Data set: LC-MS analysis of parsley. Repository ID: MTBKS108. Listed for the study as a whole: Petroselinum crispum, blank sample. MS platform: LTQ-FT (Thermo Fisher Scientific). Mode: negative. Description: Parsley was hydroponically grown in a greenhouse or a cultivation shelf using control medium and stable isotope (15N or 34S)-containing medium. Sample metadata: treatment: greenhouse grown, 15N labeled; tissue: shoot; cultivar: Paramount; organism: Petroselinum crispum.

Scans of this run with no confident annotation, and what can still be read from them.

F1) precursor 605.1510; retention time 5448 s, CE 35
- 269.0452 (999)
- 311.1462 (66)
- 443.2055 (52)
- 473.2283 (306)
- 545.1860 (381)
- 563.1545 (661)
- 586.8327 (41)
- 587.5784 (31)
Best ion formula, uncertain: C28H29O15-. This scan alone may not settle the call. Much of the strong signal is not assigned to this ion.

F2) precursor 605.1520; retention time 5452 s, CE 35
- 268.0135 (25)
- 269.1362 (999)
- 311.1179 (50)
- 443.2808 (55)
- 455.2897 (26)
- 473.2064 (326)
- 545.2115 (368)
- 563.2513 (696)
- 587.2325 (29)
Best ion formula, uncertain: C28H29O15-. This scan alone may not settle the call. Much of the strong signal is not assigned to this ion.

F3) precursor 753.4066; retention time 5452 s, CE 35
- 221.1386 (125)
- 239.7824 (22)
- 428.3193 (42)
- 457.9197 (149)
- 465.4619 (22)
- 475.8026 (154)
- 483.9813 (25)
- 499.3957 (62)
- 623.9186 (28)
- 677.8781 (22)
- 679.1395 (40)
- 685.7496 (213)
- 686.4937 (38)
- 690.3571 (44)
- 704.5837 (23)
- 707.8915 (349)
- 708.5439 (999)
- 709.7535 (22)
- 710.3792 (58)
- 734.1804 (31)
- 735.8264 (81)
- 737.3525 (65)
Best ion formula, uncertain: C39H61O14-. Much of the strong signal is not assigned to this ion.

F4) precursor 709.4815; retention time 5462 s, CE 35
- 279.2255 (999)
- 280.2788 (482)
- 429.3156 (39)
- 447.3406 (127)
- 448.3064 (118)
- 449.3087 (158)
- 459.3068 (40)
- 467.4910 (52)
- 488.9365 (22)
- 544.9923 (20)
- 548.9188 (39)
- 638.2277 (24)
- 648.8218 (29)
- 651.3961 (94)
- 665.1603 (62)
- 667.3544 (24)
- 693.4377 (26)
[M-H]- of C40H71O8P; a weak lead is CCCCCC=CCC=CCCCCCCCC(=O)OCC(COP(=O)(O)OC)OC(=O)CCCCCCCC=CCC=CCCCCC or something close to it. This scan alone may not settle the call. Confidence 0.66.
Ranked candidates for C40H71O8P [M-H]-: CCCCCC=CCC=CCCCCCCCC(=O)OCC(COP(=O)(O)OC)OC(=O)CCCCCCCC=CCC=CCCCCC, p=0.16 | something else, p=0.84

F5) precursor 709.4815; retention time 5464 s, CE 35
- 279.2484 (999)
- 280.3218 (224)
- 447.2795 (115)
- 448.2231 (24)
Best ion formula, uncertain: C40H70O8P-. This scan alone may not settle the call.

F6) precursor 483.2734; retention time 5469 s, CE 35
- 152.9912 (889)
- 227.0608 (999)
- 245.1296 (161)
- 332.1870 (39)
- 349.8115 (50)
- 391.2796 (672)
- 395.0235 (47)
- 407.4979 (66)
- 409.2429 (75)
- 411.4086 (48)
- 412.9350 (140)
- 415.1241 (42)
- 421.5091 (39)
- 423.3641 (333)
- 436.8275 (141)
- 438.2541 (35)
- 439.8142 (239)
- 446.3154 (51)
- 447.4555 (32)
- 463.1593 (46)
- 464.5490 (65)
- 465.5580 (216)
Best ion formula, uncertain: C22H44O9P-. This scan alone may not settle the call. Much of the strong signal is not assigned to this ion.

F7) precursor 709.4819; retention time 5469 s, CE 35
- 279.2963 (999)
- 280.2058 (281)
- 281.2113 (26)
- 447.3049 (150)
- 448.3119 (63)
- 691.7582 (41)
Best ion formula, uncertain: C40H70O8P-. This scan alone may not settle the call. Much of the strong signal is not assigned to this ion.

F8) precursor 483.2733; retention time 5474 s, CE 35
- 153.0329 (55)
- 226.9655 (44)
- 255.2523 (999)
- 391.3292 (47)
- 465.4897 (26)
Best ion formula, uncertain: C22H44O9P-. This scan alone may not settle the call. Much of the strong signal is not assigned to this ion.

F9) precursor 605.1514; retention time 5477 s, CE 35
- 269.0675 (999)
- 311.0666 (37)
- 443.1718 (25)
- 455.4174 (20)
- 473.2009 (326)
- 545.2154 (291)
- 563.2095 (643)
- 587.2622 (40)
Best ion formula, uncertain: C28H29O15-. This scan alone may not settle the call. Much of the strong signal is not assigned to this ion.

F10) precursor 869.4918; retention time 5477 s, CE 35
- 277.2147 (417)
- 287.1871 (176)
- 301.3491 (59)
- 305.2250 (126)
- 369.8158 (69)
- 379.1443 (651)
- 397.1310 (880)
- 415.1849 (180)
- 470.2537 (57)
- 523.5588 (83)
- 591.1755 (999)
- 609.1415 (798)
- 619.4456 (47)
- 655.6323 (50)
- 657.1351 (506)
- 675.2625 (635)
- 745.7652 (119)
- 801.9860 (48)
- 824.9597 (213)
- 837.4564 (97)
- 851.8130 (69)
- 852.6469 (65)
Best ion formula, uncertain: C45H73O16-. This scan alone may not settle the call. Much of the strong signal is not assigned to this ion.

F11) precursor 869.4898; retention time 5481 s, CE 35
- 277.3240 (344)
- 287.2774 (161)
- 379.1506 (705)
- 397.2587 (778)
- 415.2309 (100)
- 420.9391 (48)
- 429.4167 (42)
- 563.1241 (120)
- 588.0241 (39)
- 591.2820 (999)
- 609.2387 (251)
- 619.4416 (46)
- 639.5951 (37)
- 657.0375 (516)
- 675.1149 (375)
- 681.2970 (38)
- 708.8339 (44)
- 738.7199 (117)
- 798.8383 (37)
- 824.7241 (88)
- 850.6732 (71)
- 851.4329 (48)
Best ion formula, uncertain: C45H73O16-. Confidence 0.59.

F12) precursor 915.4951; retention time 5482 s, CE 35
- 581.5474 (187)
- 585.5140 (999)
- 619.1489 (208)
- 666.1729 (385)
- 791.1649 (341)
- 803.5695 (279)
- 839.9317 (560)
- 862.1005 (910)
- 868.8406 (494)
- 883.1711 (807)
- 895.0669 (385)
Best ion formula, uncertain: C46H75O18-. This ion alone may not settle the call. Much of the strong signal is not assigned to this ion.

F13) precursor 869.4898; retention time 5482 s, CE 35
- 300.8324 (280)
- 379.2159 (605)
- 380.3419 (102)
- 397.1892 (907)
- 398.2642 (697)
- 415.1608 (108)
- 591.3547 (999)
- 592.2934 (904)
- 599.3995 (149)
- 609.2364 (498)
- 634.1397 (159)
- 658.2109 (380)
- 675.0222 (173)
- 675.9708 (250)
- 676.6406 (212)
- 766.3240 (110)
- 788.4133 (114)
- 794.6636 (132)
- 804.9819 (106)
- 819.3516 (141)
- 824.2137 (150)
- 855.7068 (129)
Best ion formula, uncertain: C45H73O16-. This scan alone may not settle the call.

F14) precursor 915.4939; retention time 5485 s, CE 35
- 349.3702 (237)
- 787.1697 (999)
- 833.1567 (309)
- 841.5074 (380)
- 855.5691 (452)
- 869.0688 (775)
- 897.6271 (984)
Best ion formula, uncertain: C46H75O18-. This ion alone may not settle the call. Much of the strong signal is not assigned to this ion.

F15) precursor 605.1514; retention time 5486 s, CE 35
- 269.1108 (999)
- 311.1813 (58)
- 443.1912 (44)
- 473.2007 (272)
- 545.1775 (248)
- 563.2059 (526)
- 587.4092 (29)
The ion is C28H29O15-. This scan alone may not settle the call. Much of the strong signal is not assigned to this ion.

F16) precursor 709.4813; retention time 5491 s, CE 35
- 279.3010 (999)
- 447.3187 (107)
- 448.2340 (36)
Best ion formula, uncertain: C40H70O8P-. This scan alone may not settle the call. Much of the strong signal is not assigned to this ion.

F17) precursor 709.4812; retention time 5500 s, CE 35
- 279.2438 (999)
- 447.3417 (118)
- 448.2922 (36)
Best ion formula, uncertain: C40H70O8P-. This scan alone may not settle the call.

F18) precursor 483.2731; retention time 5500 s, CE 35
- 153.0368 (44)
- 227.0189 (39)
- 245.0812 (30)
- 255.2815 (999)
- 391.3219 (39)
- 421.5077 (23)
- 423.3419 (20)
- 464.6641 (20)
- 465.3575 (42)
Best ion formula, uncertain: C22H44O9P-. This scan alone may not settle the call. Much of the strong signal is not assigned to this ion.

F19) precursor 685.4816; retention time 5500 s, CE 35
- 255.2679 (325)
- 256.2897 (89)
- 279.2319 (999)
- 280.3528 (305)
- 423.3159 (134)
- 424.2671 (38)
[M-H]- of C38H71O8P; probably CCCCCC=CCC=CCCCCCCCC(=O)OC(COC(=O)CCCCCCCCCCCCCCC)COP(=O)(O)OC or a near isomer. This scan alone may not settle the call. Confidence 0.71.
Ranked candidates for C38H71O8P [M-H]-: CCCCCC=CCC=CCCCCCCCC(=O)OC(COC(=O)CCCCCCCCCCCCCCC)COP(=O)(O)OC, p=0.07 | something else, p=0.93

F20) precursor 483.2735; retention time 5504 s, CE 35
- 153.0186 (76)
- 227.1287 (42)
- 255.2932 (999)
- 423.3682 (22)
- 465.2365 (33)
Best ion formula, uncertain: C22H44O9P-. This scan alone may not settle the call. Much of the strong signal is not assigned to this ion.

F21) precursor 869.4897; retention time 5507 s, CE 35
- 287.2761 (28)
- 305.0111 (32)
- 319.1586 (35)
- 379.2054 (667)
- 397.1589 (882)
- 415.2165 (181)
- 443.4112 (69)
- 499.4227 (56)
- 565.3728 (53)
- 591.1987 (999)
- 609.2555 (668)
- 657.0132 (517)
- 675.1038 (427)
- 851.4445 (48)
Best ion formula, uncertain: C45H73O16-. Confidence 0.64.

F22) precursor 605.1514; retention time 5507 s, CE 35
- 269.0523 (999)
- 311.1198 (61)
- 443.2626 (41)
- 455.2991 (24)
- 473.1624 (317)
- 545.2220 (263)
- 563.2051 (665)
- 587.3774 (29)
Best ion formula, uncertain: C28H29O15-. This scan alone may not settle the call. Much of the strong signal is not assigned to this ion.
